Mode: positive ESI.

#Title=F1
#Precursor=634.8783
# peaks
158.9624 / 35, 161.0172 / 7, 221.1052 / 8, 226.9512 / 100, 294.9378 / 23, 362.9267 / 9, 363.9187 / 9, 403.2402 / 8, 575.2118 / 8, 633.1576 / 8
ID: Reads as inorganic or metal-containing ion. This scan alone may not settle the call. (p = 0.77). It comes off at 35.7 min.

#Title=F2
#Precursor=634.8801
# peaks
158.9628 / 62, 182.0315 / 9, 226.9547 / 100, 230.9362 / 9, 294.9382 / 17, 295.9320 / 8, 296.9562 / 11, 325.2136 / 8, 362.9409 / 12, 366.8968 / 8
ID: Reads as inorganic or metal-containing ion. This scan alone may not settle the call. (p = 0.78). It comes off at 35.8 min.

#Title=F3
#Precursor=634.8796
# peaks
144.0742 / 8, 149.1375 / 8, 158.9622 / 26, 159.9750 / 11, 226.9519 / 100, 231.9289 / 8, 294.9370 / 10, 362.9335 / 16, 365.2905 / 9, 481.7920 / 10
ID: Reads as inorganic or metal-containing ion. This scan alone may not settle the call. (p = 0.78). It comes off at 35.8 min.

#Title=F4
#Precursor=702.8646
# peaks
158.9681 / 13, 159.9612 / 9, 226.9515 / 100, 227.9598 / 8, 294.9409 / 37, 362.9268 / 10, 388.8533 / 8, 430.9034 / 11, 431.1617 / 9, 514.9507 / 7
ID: Unassigned. It comes off at 35.8 min.

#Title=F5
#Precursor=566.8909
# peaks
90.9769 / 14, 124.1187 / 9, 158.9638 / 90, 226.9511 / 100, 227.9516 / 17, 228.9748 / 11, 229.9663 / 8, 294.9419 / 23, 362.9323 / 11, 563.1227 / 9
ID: Reads as salt cluster ion (C8O8F12Na5+). (p = 0.86). It comes off at 35.8 min.

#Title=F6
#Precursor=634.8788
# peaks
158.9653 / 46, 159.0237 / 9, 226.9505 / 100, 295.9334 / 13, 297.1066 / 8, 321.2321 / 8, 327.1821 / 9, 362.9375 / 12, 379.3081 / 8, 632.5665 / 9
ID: Reads as inorganic or metal-containing ion. This scan alone may not settle the call. (p = 0.78). It comes off at 35.8 min.

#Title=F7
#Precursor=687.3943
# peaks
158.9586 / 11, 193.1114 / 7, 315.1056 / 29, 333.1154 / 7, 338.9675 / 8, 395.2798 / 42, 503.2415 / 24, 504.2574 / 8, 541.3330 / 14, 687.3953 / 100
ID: Tentative composition C33H60NaO13+. It comes off at 35.9 min.

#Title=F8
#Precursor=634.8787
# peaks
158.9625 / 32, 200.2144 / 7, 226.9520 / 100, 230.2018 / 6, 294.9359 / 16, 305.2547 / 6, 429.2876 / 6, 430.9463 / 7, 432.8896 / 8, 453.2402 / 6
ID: Reads as inorganic or metal-containing ion. (p = 0.80). It comes off at 35.9 min.

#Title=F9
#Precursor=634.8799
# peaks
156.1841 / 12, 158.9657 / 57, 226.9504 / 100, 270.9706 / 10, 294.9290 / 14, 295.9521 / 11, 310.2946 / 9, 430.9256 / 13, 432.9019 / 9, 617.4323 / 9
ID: Reads as inorganic or metal-containing ion. This scan alone may not settle the call. (p = 0.78). It comes off at 35.9 min.

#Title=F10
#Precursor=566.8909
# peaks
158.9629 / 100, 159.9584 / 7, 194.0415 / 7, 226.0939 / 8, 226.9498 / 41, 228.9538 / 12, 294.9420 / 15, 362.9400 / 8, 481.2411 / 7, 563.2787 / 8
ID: Reads as salt cluster ion (C8O8F12Na5+). This scan alone may not settle the call. (p = 0.84). It comes off at 35.9 min.

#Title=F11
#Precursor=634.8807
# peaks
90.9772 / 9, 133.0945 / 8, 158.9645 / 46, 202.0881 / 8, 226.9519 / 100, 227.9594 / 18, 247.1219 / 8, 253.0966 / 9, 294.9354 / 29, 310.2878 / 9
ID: Reads as inorganic or metal-containing ion. (p = 0.80). It comes off at 36.0 min.

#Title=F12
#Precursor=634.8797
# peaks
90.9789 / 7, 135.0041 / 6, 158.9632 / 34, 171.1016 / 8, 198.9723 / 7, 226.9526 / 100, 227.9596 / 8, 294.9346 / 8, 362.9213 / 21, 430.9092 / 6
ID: Reads as inorganic or metal-containing ion. (p = 0.80). It comes off at 36.2 min.

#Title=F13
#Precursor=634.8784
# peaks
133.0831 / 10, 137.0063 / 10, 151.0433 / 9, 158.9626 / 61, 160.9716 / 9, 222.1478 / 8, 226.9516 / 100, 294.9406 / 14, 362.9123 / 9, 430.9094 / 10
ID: Reads as inorganic or metal-containing ion. This scan alone may not settle the call. (p = 0.78). It comes off at 36.2 min.

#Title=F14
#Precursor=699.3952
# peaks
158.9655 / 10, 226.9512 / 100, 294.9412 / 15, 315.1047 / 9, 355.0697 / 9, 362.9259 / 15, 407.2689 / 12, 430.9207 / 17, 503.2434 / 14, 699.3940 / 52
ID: Tentative composition C34H60NaO13+. This scan alone may not settle the call. Some main peaks are unassigned, so the spectrum may be mixed. It comes off at 36.2 min.

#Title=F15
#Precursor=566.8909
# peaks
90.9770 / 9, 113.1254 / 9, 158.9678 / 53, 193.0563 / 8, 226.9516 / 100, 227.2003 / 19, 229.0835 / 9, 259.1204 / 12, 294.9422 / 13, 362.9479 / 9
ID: Reads as salt cluster ion (C8O8F12Na5+). This scan alone may not settle the call. (p = 0.84). It comes off at 36.3 min.

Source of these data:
Sample origin: Pseudomonas aeruginosa
Instrument: maXis
Preparation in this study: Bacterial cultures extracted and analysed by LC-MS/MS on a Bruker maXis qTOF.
Genotype: phzF2 transposon insertion mutant
Strain: PAO1 phzF2 transposon mutant
Dataset: Paeruginosa PAO1 - PhzF2 metabolomics
